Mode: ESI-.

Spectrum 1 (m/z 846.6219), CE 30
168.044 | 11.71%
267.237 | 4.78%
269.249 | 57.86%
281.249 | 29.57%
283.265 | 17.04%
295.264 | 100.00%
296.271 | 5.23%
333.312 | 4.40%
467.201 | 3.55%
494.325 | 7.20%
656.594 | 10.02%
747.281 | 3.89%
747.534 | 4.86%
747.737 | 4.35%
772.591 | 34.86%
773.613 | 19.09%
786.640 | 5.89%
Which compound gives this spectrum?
C46H89NO10P-; most likely C44H86NO8P as [M+CH3COO]-. No structure assigned. Estimated probability 0.79. The spectrum may be mixed. Retention 903 s.
Assigned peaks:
  747.534 = C44H76O7P-
  494.325 = C24H49NO7P-
  295.264 = C19H35O2-
  281.249 = C18H33O2-
  269.249 = C17H33O2-
  168.044 = C4H11NO4P-

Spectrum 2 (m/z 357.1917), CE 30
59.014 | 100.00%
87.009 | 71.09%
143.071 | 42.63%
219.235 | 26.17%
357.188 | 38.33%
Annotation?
Tentative composition C18H29O7-. Estimated probability 0.84. The spectrum may be mixed. Retention 903 s.
Assigned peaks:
  357.188 = C18H29O7- precursor
  143.071 = C7H11O3-
  87.009 = C3H3O3-
  59.014 = C2H3O2-

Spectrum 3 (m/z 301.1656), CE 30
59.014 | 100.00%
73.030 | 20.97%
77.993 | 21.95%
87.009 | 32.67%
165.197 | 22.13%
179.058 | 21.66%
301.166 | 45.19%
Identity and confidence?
Tentative composition C15H25O6-. Estimated probability 0.81. The spectrum may be mixed. Retention 903 s.
Assigned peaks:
  301.166 = C15H25O6- precursor
  87.009 = C3H3O3-
  73.030 = C3H5O2-
  59.014 = C2H3O2-

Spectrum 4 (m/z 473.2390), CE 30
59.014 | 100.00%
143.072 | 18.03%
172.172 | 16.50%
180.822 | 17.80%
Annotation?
Tentative composition C23H37O10-. A better scan would help confirm this. Estimated probability 0.71. The spectrum may be mixed. Retention 903 s.
Assigned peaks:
  143.072 = C7H11O3-
  59.014 = C2H3O2-

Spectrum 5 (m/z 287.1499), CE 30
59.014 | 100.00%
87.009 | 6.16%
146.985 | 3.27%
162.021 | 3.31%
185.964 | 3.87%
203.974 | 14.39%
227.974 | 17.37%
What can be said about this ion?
Tentative composition C14H23O6-. Estimated probability 0.57. The spectrum may be mixed. Retention 904 s.
Assigned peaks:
  87.009 = C3H3O3-
  59.014 = C2H3O2-

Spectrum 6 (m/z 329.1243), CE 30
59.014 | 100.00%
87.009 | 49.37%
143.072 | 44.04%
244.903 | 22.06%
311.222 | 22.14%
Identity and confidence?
Tentative composition C15H21O8-. A better scan would help confirm this. Estimated probability 0.88. The spectrum may be mixed. Retention 904 s.
Assigned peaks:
  143.072 = C7H11O3-
  87.009 = C3H3O3-
  59.014 = C2H3O2-

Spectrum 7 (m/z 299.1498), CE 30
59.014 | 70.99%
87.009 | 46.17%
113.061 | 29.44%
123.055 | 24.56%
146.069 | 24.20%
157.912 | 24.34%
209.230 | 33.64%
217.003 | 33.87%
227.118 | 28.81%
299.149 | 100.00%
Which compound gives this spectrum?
The ion is C15H23O6-. A better scan would help confirm this. The spectrum may be mixed. Retention 904 s.

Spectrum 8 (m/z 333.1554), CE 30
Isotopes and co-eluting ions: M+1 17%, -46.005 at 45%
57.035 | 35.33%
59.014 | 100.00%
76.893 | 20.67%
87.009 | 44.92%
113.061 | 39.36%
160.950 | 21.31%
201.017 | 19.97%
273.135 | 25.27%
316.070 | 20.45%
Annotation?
Tentative composition C15H25O8-. Estimated probability 0.62. Retention 904 s.
Assigned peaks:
  273.135 = C13H21O6-
  113.061 = C6H9O2-
  87.009 = C3H3O3-
  59.014 = C2H3O2-
  57.035 = C3H5O-

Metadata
Organism: Caenorhabditis elegans
Acquired on: Thermo Orbitrap ID-X Tribrid
Material: whole worms (day 1 adults)
Genotype: wild type
Medium: NGM plates with OP50, 51 mM NaCl
Time: day 1 adult
Method: negative mode lipidomics, C18
Sample: sample source: C.Elegans tissue
Project: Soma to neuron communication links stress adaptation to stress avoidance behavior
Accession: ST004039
